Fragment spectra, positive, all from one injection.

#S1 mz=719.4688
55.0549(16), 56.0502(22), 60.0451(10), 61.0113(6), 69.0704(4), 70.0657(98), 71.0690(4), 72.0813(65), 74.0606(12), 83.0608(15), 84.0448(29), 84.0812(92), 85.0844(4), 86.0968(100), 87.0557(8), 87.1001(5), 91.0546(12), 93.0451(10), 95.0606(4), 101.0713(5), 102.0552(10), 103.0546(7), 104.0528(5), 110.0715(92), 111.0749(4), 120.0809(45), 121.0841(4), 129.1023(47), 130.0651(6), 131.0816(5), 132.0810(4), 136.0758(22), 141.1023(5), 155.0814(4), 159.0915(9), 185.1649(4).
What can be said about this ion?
Low-mass fragments fit 110.0715 C5H8N3+, 86.0968 C5H12N+, 84.0812 C5H10N+, 72.0813 C4H10N+, 70.0657 C4H8N+. tR 158 s.

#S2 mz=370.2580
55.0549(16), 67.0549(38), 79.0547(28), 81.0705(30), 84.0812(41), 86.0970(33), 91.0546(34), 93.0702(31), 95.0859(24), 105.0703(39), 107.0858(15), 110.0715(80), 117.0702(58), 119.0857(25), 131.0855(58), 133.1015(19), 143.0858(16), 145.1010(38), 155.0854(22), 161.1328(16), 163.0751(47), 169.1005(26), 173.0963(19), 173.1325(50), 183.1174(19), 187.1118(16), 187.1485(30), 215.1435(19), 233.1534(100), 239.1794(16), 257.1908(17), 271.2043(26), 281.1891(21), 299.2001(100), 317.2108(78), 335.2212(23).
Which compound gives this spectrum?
Fragment formulas: 317.2108 C20H29O3+, 299.2001 C20H27O2+, 117.0702 C9H9+. The ion is C20H36NO5+. Class: Fatty Acyls. tR 158 s.

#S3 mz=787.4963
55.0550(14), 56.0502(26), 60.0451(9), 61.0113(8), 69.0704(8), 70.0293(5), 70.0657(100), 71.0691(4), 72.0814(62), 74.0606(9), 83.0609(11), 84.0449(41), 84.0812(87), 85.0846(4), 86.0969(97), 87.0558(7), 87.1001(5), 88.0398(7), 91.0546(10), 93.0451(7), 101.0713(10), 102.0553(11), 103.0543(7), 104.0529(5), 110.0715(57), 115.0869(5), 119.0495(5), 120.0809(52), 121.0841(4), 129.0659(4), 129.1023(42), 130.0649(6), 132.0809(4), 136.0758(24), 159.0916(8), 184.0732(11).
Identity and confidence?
Low-mass fragments fit 110.0715 C5H8N3+, 86.0969 C5H12N+, 84.0812 C5H10N+, 72.0814 C4H10N+, 70.0657 C4H8N+. tR 158 s.

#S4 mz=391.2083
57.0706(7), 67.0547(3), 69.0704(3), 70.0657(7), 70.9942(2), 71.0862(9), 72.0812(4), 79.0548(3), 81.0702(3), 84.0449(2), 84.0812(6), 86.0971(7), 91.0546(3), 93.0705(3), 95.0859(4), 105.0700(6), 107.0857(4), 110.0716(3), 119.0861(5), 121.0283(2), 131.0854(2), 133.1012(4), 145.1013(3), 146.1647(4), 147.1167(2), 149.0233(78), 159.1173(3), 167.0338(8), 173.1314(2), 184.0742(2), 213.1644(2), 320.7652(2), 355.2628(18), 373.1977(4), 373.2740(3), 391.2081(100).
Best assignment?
Peaks explained: 149.0233 C8H5O3+, 71.0862 C5H11+. C20H32NaO6+; most likely C20H32O6 as [M+Na]+. No structure assigned. tR 159 s.

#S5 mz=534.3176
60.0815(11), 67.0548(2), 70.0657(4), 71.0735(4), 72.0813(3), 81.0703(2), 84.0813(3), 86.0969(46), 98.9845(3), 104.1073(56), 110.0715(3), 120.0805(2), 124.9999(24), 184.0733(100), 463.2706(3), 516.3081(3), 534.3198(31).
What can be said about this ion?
Main product ions: 184.0733 C5H15NO4P+, 104.1073 C5H14NO+. Likely the lipid PC 18:2 (C26H48NO8P, [M+H]+). tR 163 s.

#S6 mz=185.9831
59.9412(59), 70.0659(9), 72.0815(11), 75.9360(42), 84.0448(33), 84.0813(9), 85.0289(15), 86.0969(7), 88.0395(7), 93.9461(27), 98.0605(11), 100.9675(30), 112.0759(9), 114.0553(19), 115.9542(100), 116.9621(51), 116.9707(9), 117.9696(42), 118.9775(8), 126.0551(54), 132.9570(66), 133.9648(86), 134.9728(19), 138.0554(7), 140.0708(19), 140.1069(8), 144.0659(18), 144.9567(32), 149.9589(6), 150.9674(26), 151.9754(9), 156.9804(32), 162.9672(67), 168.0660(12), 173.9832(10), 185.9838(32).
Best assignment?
Likely inorganic or metal-containing ion. tR 163 s.

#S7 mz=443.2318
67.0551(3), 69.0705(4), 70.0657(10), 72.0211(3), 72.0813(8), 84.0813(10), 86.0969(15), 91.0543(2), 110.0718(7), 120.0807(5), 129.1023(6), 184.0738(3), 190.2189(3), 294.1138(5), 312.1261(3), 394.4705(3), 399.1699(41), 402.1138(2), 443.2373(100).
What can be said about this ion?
Ranked ion formulas (unconfirmed): C28H31N2O3+ (79% of fragment height). The first would be C28H30N2O3 as [M+H]+. Under C28H31N2O3+: main product ions: 399.1699 C25H23N2O3+, 86.0969 C5H12N+, 84.0813 C5H10N+, 70.0657 C4H8N+. tR 163 s.

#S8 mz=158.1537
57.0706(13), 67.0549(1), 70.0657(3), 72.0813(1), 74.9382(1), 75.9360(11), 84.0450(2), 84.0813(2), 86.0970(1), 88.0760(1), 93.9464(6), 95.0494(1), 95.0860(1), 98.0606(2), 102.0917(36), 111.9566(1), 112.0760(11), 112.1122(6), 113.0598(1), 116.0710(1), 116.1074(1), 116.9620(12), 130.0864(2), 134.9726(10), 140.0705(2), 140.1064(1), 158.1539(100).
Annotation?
Mass differences fit C2H6O to 112.1122, C4H8 to 102.0917. C9H20NO+; most likely C9H19NO as [M+H]+. No structure assigned. A better scan would help confirm this. tR 164 s.

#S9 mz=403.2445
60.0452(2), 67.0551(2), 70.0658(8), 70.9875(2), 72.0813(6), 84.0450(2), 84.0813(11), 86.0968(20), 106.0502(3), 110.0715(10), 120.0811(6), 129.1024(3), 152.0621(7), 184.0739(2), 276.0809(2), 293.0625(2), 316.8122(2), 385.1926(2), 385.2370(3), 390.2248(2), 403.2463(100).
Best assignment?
Mass differences fit H2O to 385.2370. Ranked ion formulas (unconfirmed): C20H31N6O3+ (75% of fragment height). The first would be C20H30N6O3 as [M+H]+. Under C20H31N6O3+: peaks explained: 120.0811 C8H10N+, 110.0715 C5H8N3+, 86.0968 C5H12N+, 84.0813 C5H10N+, 72.0813 C4H10N+, 70.0658 C4H8N+. tR 164 s.

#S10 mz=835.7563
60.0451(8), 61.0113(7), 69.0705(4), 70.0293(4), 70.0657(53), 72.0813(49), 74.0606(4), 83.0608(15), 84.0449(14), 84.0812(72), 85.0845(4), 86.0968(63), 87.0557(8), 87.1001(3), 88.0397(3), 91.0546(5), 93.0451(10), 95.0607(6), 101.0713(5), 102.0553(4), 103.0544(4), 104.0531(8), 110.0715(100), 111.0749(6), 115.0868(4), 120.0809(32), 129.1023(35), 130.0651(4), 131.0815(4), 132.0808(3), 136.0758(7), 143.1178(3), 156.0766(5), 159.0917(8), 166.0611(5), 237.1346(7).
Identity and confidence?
Low-mass fragments fit 110.0715 C5H8N3+, 86.0968 C5H12N+, 84.0812 C5H10N+, 72.0813 C4H10N+, 70.0657 C4H8N+. tR 164 s.

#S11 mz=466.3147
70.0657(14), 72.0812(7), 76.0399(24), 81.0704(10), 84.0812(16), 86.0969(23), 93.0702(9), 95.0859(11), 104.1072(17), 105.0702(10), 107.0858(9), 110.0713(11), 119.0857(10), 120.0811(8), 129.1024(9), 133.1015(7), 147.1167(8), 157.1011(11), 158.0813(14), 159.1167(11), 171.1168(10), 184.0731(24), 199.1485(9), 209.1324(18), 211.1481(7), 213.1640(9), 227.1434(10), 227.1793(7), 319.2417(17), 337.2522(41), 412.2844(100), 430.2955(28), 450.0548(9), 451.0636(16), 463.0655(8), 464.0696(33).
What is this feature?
Mass differences fit 2 H2O to 430.2955, 3 H2O to 412.2844. Fragment formulas: 430.2955 C26H40NO4+, 412.2844 C26H38NO3+, 337.2522 C24H33O+. Likely glycocholic acid, CC(CCC(=O)NCC(=O)O)C1CCC2C3C(O)CC4CC(O)CCC4(C)C3CC(O)C12C (C26H43NO6, [M+H]+). tR 165 s.
Candidates for C26H43NO6 [M+H]+, with the chance of each: glycocholic acid, CC(CCC(=O)NCC(=O)O)C1CCC2C3C(O)CC4CC(O)CCC4(C)C3CC(O)C12C 0.78 | CC(CCC(=O)NCC(=O)O)C1CCC2C3(O)CCC4CC(O)CCC4(C)C3CC(O)C12C 0.05 | other 0.17

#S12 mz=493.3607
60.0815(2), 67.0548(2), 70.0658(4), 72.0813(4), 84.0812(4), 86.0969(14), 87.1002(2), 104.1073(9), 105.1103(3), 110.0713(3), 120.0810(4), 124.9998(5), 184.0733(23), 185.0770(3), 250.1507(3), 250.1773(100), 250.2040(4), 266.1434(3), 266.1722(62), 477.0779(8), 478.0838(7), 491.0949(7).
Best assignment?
Tentative composition C26H50N2NaO5+. This ion alone may not settle the call. tR 166 s.

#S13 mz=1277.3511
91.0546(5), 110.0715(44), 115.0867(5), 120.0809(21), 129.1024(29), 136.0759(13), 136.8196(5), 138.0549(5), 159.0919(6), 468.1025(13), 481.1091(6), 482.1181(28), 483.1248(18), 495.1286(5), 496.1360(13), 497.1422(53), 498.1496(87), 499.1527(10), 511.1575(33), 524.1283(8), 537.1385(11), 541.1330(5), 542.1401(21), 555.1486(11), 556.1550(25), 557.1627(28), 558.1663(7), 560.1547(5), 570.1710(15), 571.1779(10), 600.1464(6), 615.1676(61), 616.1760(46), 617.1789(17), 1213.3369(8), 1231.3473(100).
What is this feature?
Low-mass fragments fit 159.0919 C10H11N2+, 120.0809 C8H10N+, 110.0715 C5H8N3+. tR 166 s.

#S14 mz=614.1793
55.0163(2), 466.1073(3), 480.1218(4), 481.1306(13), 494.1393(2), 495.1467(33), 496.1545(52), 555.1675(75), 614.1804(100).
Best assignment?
Ranked ion formulas (unconfirmed): C29H32N3O10S+ (100% of fragment height). tR 168 s.

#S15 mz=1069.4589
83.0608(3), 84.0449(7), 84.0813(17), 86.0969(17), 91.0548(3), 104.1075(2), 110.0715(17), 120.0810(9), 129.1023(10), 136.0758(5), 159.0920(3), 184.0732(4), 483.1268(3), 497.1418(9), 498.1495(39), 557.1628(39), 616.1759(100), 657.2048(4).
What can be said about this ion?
Low-mass fragments fit 120.0810 C8H10N+, 110.0715 C5H8N3+, 86.0969 C5H12N+, 84.0813 C5H10N+, 84.0449 C4H6NO+. tR 175 s.

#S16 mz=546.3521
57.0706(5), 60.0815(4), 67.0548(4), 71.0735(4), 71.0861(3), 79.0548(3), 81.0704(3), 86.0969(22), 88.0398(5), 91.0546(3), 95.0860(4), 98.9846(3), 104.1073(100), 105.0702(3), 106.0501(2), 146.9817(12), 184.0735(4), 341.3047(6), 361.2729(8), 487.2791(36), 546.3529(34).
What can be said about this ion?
Main product ions: 487.2791 C23H45NaO7P+, 104.1073 C5H14NO+, 86.0969 C5H12N+. C26H54NNaO7P+; most likely C26H54NO7P as [M+Na]+. No structure assigned. tR 180 s.

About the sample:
MS platform: Q Exactive Plus
Run type: pooled QC
Method: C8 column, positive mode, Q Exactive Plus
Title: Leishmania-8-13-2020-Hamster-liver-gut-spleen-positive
